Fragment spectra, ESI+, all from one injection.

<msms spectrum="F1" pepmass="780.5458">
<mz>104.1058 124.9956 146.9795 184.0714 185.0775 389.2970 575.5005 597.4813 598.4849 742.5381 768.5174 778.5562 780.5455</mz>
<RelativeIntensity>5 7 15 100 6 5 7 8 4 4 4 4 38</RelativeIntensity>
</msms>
Best ion formula, uncertain: C42H80NNaO8P+. Retention 10.8 min.
Annotated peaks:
- 104.1058 = C5H14NO+
- 780.5455 = C42H80NNaO8P+ (precursor)

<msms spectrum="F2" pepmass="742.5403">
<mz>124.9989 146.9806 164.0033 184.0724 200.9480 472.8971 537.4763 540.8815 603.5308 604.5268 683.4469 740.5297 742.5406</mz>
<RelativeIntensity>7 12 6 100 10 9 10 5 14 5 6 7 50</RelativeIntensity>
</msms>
Best ion formula, uncertain: C39H78NNaO8P+. Likely class: Glycerophospholipids. This ion alone may not settle the call. Retention 10.9 min.
Annotated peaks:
- 603.5308 = C37H72NaO4+ loss of C2H6NO4P
- 742.5406 = C39H78NNaO8P+ (precursor)

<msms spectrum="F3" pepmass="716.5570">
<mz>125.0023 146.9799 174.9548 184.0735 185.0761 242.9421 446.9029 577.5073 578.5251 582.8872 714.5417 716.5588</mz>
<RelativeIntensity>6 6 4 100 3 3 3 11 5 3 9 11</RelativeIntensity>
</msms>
C40H79NO7P+; most likely C40H78NO7P as [M+H]+. No structure assigned. Likely class: Glycerophospholipids. Retention 11.1 min.
Annotated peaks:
- 578.5251 = C33H73NO4P+ loss of C7H6O3
- 716.5588 = C40H79NO7P+ (precursor)

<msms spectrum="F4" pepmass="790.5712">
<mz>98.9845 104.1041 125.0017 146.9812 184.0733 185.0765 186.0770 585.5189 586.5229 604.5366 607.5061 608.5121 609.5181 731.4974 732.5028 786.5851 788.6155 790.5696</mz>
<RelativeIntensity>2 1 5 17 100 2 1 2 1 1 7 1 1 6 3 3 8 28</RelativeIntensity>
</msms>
Best ion formula, uncertain: C44H82NNaO7P+. Likely class: Glycerophospholipids. Retention 11.2 min.
Annotated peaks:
- 731.4974 = C41H73NaO7P+ loss of C3H9N
- 790.5696 = C44H82NNaO7P+ (precursor)

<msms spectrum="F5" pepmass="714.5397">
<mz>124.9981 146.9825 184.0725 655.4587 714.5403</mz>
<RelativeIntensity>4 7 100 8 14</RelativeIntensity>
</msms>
Best ion formula, uncertain: C38H78NNaO7P+. Likely class: Glycerophospholipids. This ion alone may not settle the call. Retention 11.2 min.

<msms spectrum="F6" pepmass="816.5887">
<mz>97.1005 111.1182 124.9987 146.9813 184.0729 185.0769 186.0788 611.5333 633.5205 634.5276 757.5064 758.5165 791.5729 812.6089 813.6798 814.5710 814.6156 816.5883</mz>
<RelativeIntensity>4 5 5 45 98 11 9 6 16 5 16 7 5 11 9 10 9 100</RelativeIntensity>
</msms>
Best ion formula, uncertain: C46H84NNaO7P+. Retention 11.2 min.
Annotated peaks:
- 97.1005 = C7H13+
- 816.5883 = C46H84NNaO7P+ (precursor)

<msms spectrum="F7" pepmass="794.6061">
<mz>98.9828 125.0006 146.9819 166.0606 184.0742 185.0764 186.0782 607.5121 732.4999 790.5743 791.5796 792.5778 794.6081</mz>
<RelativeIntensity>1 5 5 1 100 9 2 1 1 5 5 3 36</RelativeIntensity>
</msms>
Best ion formula, uncertain: C46H85NO7P+. Likely class: Glycerophospholipids. Retention 11.3 min.

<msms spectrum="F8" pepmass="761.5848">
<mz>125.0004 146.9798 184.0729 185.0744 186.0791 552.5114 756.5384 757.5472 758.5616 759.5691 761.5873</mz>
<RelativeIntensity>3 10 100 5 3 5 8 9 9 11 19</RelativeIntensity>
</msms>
Tentatively the lipid PC 34:1 (C42H82NO8P, [M+H]+). What was isolated is the M+1 isotope of that ion. Retention 11.5 min.

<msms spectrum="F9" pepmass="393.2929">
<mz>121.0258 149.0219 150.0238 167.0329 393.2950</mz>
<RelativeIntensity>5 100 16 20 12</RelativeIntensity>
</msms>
C22H42NaO4+; most likely C22H42O4 as [M+Na]+. No structure assigned. Retention 11.5 min.
Annotated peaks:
- 121.0258 = C5H6NaO2+
- 393.2950 = C22H42NaO4+ (precursor)
Possible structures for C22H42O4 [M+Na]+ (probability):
- 22% Dioctyl adipate, CCCCCCCCOC(=O)CCCCC(=O)OCCCCCCCC
- 78% none of these

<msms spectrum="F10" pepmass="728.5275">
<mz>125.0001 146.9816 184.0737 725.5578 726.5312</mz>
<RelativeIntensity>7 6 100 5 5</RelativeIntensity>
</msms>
Best ion formula, uncertain: C40H75NO8P+. This scan alone may not settle the call. Retention 11.6 min.

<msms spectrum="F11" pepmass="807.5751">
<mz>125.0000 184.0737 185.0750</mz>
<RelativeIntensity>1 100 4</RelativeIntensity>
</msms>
Tentatively the lipid PC 38:6 (C46H80NO8P, [M+H]+). What was isolated is the M+1 isotope of that ion. Retention 11.6 min.

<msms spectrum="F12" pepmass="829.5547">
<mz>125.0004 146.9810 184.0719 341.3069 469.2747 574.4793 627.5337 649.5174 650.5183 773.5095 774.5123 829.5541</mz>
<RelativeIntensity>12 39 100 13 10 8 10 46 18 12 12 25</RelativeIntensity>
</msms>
Tentatively the lipid PC 40:9 (C48H78NO8P, [M+H]+). What was isolated is the M+1 isotope of that ion. Retention 11.7 min.

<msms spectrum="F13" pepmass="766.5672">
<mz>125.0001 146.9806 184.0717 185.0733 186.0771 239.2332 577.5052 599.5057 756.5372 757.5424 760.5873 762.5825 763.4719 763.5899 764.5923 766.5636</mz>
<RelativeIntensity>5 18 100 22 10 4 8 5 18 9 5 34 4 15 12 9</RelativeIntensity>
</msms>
Best ion formula, uncertain: C44H81NO7P+. This scan alone may not settle the call. Retention 11.8 min.

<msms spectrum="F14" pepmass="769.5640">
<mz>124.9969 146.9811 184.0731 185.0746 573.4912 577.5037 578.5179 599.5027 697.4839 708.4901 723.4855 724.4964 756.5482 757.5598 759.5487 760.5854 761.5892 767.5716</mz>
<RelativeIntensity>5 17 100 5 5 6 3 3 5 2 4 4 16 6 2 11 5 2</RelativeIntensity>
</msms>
Best ion formula, uncertain: C41H83KN2O6P+. This ion alone may not settle the call. Retention 11.8 min.

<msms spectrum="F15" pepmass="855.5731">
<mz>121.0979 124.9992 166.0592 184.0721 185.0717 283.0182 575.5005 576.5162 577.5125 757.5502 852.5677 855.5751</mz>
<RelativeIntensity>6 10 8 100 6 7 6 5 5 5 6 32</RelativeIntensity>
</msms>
Likely the lipid PC 42:10 (C50H80NO8P, [M+H]+). What was isolated is the M+1 isotope of that ion. Retention 12.0 min.

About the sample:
Organism: Homo sapiens
Mass spectrometer: maXis
Clinical group: cystic fibrosis
Extract: ethyl acetate:methanol:water 2:2:1
Material: lung tissue
Data set: Cystic Fibrosis Human lung tissue
Tags: cystic fibrosis, human tissue, lung
Repository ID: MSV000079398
